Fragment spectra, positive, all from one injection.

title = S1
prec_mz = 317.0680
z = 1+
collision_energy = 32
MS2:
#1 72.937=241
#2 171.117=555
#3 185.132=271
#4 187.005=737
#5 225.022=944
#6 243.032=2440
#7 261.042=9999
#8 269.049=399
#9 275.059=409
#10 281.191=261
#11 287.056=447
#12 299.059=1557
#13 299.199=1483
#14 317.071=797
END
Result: Neutral losses: H2O to 299.059. Tentative formulas, best first: C16H14ClN2O3+, score 0.30; C13H17O7S+, score 0.11. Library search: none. Observed at 524 s.

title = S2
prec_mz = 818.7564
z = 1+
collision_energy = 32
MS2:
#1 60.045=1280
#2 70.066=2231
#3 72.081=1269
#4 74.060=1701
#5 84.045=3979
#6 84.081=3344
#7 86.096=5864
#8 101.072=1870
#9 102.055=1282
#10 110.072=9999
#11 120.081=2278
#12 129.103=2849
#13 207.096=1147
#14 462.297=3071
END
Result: Fragments with one fitting formula: 120.081 C8H10N+, 110.072 C5H8N3+, 102.055 C4H8NO2+, 86.096 C5H12N+, 84.081 C5H10N+, 84.045 C4H6NO+, 74.060 C3H8NO+, 72.081 C4H10N+, 70.066 C4H8N+, 60.045 C2H6NO+. No confident formula. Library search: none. Observed at 513 s.

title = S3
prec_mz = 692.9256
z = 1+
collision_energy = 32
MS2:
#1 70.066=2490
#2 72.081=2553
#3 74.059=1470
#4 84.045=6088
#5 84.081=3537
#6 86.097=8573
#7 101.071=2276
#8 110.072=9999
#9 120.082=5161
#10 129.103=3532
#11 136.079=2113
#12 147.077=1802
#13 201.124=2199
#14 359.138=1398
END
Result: Fragments with one fitting formula: 129.103 C6H13N2O+, 101.071 C4H9N2O+, 86.097 C5H12N+, 84.081 C5H10N+, 84.045 C4H6NO+, 72.081 C4H10N+, 70.066 C4H8N+. No confident formula. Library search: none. Observed at 523 s.

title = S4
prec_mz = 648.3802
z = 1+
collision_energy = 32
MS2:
#1 72.081=2563
#2 84.045=4104
#3 84.081=4357
#4 86.096=9999
#5 87.044=2400 (C4H7O2+)
#6 87.100=1742
#7 89.060=4509 (C4H9O2+)
#8 101.071=2148
#9 110.071=8056
#10 120.081=2541
#11 129.102=3881
#12 133.086=4357 (C6H13O3+)
#13 136.075=2922
#14 177.111=1929 (C8H17O4+)
END
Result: Best ion formula, uncertain: C28H58NO15+. This ion alone may not settle the call. The spectrum may be mixed. Observed at 517 s.

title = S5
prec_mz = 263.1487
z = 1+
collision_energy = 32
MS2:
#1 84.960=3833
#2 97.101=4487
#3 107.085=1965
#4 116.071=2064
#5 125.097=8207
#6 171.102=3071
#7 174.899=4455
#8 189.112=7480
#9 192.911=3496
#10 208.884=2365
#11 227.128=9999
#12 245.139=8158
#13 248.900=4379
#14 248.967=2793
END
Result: Neutral losses: H2O to 245.139, 2 H2O to 227.128. Fragments with one fitting formula: 171.102 C9H15O3+, 125.097 C8H13O+, 116.071 C5H10NO2+, 97.101 C7H13+. No confident formula. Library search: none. The spectrum may be mixed. Observed at 524 s.

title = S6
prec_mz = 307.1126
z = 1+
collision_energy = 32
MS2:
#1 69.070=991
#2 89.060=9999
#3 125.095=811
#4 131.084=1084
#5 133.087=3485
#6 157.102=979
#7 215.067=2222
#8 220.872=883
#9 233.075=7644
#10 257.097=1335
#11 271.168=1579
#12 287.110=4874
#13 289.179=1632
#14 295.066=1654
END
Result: Fragments with one fitting formula: 157.102 C12H13+, 133.087 C6H13O3+, 89.060 C4H9O2+, 69.070 C5H9+. No confident formula. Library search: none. The spectrum may be mixed. Observed at 524 s.

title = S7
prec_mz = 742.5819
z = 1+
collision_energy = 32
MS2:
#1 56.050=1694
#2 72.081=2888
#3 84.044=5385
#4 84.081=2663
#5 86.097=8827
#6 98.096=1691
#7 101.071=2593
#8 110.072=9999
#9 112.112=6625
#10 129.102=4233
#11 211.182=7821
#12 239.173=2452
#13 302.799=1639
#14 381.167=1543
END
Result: Fragments with one fitting formula: 129.102 C6H13N2O+, 112.112 C7H14N+, 110.072 C5H8N3+, 101.071 C4H9N2O+, 86.097 C5H12N+, 84.081 C5H10N+, 84.044 C4H6NO+, 72.081 C4H10N+, 56.050 C3H6N+. No confident formula. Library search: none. The spectrum may be mixed. Observed at 511 s.

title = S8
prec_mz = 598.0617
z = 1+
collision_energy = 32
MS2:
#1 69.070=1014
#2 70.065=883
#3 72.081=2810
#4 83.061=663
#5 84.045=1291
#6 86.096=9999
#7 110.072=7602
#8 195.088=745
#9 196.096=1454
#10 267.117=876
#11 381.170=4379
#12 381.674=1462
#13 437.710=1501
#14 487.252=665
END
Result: Fragments with one fitting formula: 110.072 C5H8N3+, 86.096 C5H12N+, 84.045 C4H6NO+, 83.061 C4H7N2+, 72.081 C4H10N+, 70.065 C4H8N+, 69.070 C5H9+. No confident formula. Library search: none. The spectrum may be mixed. Observed at 510 s.

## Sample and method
Instrument: Thermo Q Exactive HF-X Orbitrap
Preparation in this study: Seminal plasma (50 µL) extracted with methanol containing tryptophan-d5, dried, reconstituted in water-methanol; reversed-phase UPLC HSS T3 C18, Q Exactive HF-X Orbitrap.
This injection: run type: pooled QC; material: Seminal plasma; chromatography: Reversed phase; Acquity UPLC HSS T3 C18 (100 x 2.1mm, 1.8um)
Study: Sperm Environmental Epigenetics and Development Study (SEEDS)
